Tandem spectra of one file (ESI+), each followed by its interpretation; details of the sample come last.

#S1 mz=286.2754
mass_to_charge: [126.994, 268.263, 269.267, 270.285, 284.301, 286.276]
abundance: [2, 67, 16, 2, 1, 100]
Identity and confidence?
Losses from the precursor: H2O to 268.263. Ranked ion formulas (unconfirmed): C17H36NO2+ (score 0.78, explains 33%). If right, neutral C17H35NO2, [M+H]+. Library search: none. Retention time: 6.0 min.

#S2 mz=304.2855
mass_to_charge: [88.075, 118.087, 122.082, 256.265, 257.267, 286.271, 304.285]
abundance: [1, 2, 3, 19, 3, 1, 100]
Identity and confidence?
Ion formula probably C17H38NO3+. A better scan would help confirm this. Retention time: 5.9 min.

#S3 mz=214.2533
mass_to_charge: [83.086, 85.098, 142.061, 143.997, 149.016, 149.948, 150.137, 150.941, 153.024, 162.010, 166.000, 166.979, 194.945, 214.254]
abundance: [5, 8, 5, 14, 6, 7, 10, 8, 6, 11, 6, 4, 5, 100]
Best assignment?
Ion formula probably C14H32N+. Retention time: 6.4 min.

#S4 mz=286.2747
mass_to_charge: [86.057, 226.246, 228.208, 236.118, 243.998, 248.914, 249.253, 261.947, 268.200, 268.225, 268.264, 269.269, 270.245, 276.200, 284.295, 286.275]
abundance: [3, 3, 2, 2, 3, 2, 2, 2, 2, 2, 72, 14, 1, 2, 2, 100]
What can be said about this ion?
C17H36NO2+; most likely C17H35NO2 as [M+H]+. No structure assigned. A better scan would help confirm this. Retention time: 6.0 min.
Peaks:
- 286.275 = C17H36NO2+ (precursor)
- 268.264 = C17H34NO+ (loss of H2O)

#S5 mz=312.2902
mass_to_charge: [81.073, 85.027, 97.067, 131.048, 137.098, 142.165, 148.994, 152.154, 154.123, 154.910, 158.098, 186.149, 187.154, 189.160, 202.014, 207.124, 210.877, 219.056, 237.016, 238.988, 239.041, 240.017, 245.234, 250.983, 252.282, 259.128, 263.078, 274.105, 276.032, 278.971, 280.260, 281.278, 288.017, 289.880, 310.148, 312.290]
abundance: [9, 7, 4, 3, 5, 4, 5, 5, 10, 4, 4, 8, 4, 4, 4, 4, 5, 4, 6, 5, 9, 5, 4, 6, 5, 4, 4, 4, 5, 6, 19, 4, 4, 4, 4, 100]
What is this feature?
Ion formula probably C19H38NO2+. Retention time: 5.9 min.

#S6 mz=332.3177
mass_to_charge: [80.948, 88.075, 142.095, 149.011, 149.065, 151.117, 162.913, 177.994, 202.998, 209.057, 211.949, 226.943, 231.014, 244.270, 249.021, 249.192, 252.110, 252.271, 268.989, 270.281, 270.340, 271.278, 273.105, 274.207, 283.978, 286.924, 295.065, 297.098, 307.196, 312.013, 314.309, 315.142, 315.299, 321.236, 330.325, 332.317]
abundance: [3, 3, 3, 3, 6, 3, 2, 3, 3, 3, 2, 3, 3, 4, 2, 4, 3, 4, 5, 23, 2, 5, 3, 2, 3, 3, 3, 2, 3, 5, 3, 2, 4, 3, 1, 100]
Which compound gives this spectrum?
Ion formula probably C19H42NO3+. A better scan would help confirm this. Retention time: 5.9 min.

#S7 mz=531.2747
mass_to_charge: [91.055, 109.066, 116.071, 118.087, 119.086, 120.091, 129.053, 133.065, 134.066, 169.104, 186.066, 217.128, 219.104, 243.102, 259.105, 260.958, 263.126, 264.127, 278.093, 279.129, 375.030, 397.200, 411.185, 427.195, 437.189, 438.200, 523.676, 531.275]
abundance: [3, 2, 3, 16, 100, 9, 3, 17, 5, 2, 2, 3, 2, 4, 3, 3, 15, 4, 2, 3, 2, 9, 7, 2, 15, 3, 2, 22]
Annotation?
Small ions: 119.086 C9H11+, 118.087 C5H12NO2+. No formula scored well. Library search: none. Retention time: 6.1 min.

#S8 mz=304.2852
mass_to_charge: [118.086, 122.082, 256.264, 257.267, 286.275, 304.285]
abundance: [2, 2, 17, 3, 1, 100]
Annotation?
Tentatively N,N-bis(2-hydroxyethyl)tridecan-1-amine oxide, CCCCCCCCCCCCC[N+]([O-])(CCO)CCO or a related isomer (C17H37NO3, [M+H]+). Class: Organonitrogen compounds. Retention time: 5.9 min.
Structure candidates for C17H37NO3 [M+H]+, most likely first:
- N,N-bis(2-hydroxyethyl)tridecan-1-amine oxide, CCCCCCCCCCCCC[N+]([O-])(CCO)CCO, p=40%
- not listed, p=60%
Peaks:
- 304.285 = C17H38NO3+ (precursor)
- 286.275 = C17H36NO2+ (loss of H2O)
- 256.264 = C16H34NO+ (loss of CH4O2)
- 122.082 = C4H12NO3+ (loss of C13H26)
- 118.086 = C5H12NO2+ (loss of C12H26O)

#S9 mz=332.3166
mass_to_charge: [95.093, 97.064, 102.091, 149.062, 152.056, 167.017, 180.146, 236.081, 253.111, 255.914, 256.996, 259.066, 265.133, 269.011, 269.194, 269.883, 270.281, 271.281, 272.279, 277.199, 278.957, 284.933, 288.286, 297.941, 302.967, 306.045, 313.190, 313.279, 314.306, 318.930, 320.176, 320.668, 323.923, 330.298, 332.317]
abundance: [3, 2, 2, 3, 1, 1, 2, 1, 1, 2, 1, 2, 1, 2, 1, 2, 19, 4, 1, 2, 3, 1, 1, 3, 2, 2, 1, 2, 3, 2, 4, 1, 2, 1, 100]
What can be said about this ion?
Composition C19H42NO3+; not identified further. Retention time: 5.8 min.

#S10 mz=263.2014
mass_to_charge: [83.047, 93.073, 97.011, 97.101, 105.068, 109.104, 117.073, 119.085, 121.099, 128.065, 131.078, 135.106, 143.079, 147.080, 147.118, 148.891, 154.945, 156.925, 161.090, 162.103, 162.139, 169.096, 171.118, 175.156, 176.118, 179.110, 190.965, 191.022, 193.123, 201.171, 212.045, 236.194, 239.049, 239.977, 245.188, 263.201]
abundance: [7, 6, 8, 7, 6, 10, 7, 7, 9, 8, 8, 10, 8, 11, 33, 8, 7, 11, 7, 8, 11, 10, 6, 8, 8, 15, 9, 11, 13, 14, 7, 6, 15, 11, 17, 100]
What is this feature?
Ion formula probably C17H27O2+. Retention time: 6.4 min.

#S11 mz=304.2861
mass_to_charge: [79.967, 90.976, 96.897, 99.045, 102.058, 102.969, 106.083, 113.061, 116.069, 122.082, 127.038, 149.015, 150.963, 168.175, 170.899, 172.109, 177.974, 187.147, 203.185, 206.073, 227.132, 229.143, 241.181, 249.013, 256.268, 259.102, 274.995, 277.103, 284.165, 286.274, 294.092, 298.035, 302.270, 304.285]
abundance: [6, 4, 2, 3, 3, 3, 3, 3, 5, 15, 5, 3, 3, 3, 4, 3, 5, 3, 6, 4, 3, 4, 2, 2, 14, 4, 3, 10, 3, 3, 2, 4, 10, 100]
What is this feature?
Ion formula probably C17H38NO3+. A better scan would help confirm this. Retention time: 6.0 min.

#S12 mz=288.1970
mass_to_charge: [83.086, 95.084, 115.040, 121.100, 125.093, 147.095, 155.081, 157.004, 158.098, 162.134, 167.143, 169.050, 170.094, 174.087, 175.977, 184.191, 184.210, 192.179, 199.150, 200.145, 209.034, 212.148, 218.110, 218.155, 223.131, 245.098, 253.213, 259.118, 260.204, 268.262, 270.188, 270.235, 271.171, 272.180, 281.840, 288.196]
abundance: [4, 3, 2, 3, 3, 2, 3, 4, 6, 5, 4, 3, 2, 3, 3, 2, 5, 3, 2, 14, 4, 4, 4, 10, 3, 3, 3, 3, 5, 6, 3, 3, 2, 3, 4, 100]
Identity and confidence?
Losses from the precursor: NH3 to 271.171. Small ions: 83.086 C6H11+. No formula scored well. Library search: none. Retention time: 6.1 min.

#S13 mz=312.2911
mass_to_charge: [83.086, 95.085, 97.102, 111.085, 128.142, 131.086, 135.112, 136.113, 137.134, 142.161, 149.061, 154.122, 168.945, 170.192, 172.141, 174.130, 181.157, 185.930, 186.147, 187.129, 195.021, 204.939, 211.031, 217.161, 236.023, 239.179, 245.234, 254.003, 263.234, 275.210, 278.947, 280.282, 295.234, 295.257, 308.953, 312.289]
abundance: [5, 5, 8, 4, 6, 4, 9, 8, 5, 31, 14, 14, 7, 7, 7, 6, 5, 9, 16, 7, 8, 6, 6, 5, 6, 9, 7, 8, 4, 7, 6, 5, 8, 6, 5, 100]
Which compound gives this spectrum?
Composition C19H38NO2+; not identified further. A better scan would help confirm this. Retention time: 5.9 min.

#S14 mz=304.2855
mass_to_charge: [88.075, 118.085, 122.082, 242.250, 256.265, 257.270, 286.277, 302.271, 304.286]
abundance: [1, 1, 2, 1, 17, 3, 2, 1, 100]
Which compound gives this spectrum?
Ion formula probably C17H38NO3+. A better scan would help confirm this. Retention time: 5.9 min.

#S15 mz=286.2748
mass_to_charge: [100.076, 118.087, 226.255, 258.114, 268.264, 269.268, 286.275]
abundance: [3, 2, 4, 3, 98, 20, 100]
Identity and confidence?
C17H36NO2+; most likely C17H35NO2 as [M+H]+. No structure assigned. A better scan would help confirm this. Retention time: 6.0 min.
Peaks:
- 286.275 = C17H36NO2+ (precursor)
- 268.264 = C17H34NO+ (loss of H2O)

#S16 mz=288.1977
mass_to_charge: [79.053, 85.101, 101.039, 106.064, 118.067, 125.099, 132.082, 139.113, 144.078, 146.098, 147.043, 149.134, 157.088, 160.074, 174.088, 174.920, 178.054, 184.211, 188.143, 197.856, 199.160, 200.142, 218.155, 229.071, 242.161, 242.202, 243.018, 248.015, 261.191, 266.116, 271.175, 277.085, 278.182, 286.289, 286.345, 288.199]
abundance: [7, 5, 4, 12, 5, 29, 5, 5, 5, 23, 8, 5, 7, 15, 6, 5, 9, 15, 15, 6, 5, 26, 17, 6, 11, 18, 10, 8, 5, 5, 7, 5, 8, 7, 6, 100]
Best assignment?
Small ions: 101.039 C8H5+, 85.101 C6H13+. No formula scored well. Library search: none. Retention time: 6.1 min.

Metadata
Source: Mus musculus
Instrument: maXis
Study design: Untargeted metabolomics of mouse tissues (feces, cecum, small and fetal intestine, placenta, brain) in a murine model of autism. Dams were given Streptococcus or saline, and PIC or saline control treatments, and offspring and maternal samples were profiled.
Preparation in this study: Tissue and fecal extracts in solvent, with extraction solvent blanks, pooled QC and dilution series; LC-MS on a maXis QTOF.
Treatment: Streptococcus with saline
Material: small intestine
Study: CalTech murine model autism study
Keywords: mouse, autism, fecal, brain, placenta, intestine
Repository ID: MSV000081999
